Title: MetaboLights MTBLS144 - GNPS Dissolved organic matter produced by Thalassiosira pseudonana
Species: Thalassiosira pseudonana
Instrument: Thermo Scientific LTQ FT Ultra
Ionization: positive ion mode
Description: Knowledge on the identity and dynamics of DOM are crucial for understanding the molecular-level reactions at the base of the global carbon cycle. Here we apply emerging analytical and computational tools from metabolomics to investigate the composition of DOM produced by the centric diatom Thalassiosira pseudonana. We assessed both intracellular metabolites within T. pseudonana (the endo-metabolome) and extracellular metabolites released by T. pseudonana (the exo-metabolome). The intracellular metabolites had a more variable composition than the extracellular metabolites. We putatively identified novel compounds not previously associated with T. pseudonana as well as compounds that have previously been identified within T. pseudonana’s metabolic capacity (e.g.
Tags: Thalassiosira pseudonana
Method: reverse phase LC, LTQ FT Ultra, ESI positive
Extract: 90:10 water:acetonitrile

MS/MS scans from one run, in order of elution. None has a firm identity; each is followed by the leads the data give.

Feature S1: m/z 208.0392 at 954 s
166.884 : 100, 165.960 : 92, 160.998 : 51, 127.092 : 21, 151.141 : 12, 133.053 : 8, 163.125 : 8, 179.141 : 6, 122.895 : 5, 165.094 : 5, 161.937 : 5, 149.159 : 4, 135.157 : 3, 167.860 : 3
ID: Reads as inorganic or metal-containing ion. A better scan would help confirm this. (p = 0.78)

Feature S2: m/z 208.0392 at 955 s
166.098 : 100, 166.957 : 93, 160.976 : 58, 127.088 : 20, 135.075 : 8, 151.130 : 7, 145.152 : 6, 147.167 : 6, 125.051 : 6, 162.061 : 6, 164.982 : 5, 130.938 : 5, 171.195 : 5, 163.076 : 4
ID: Reads as inorganic or metal-containing ion. A better scan would help confirm this. (p = 0.78)

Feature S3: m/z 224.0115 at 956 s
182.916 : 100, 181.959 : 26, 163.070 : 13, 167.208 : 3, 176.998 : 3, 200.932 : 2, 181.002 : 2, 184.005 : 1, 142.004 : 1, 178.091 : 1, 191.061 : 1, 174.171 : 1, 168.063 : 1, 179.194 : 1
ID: Reads as inorganic or metal-containing ion. A better scan would help confirm this. (p = 0.78)

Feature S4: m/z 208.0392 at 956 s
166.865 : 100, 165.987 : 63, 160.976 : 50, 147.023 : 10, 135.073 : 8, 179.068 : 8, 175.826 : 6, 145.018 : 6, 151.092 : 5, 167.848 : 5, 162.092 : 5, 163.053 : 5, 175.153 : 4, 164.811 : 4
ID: Reads as inorganic or metal-containing ion. A better scan would help confirm this. (p = 0.78)

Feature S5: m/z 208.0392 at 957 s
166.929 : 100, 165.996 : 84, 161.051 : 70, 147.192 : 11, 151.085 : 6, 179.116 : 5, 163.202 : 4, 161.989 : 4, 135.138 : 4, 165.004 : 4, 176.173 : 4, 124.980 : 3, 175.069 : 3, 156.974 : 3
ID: Reads as inorganic or metal-containing ion. A better scan would help confirm this. (p = 0.75)

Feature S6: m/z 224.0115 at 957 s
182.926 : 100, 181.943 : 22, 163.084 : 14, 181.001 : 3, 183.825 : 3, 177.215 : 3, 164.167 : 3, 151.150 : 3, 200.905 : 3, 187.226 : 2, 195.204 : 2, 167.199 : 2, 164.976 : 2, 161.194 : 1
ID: Reads as inorganic or metal-containing ion. (p = 0.80)

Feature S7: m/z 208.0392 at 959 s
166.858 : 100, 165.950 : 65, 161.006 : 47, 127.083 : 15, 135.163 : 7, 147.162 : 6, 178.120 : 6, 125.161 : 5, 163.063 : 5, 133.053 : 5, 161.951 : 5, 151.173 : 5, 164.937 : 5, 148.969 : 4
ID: Reads as inorganic or metal-containing ion. A better scan would help confirm this. (p = 0.67)

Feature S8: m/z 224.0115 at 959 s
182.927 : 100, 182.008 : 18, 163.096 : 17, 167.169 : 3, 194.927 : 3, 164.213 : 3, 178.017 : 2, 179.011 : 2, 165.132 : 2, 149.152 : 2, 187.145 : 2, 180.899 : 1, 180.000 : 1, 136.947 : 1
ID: Reads as inorganic or metal-containing ion. A better scan would help confirm this. (p = 0.78)

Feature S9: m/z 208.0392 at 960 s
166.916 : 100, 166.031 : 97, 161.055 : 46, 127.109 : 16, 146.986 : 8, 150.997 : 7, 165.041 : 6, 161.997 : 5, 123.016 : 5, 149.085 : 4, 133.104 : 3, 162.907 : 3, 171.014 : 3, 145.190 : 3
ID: Reads as inorganic or metal-containing ion. A better scan would help confirm this. (p = 0.76)

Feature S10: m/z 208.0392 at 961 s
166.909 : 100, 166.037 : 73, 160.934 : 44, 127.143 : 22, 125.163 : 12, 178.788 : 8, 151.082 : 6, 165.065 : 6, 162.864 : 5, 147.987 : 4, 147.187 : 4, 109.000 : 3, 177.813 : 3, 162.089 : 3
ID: Reads as inorganic or metal-containing ion. A better scan would help confirm this. (p = 0.76)

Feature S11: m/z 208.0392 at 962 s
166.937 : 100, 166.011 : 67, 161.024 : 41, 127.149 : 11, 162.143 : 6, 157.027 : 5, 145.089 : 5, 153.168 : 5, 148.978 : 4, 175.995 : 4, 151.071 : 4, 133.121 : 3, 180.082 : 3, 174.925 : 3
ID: Reads as inorganic or metal-containing ion. A better scan would help confirm this. (p = 0.76)

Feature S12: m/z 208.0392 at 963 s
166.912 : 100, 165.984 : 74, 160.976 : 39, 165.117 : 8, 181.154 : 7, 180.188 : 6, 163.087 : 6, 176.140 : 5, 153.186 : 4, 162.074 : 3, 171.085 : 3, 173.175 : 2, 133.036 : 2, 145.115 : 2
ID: Reads as inorganic or metal-containing ion. A better scan would help confirm this. (p = 0.75)

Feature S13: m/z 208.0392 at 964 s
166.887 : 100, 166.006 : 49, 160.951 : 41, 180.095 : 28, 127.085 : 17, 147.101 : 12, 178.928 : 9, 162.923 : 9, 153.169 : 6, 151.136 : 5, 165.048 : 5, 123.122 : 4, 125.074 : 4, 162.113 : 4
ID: Reads as inorganic or metal-containing ion. A better scan would help confirm this. (p = 0.75)

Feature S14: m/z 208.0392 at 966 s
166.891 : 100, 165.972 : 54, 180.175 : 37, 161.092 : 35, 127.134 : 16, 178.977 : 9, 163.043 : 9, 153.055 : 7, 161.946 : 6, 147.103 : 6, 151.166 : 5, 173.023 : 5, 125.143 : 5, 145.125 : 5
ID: Reads as inorganic or metal-containing ion. A better scan would help confirm this. (p = 0.75)

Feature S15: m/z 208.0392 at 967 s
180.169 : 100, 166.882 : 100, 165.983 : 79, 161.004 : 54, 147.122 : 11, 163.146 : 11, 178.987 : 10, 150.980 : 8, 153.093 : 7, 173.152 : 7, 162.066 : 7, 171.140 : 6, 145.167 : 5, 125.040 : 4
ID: Reads as inorganic or metal-containing ion. A better scan would help confirm this. (p = 0.67)
